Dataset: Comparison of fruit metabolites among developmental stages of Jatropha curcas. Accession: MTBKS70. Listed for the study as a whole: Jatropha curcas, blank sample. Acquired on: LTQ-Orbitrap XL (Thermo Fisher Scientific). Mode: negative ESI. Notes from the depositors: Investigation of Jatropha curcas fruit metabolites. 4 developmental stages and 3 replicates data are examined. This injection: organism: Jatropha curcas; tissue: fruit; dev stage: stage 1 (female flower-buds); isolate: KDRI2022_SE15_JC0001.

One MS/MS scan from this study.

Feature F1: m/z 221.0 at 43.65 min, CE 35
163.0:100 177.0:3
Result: Ion formula probably C8H5Cl2O3-. What was isolated is the M+2 isotope of that ion.
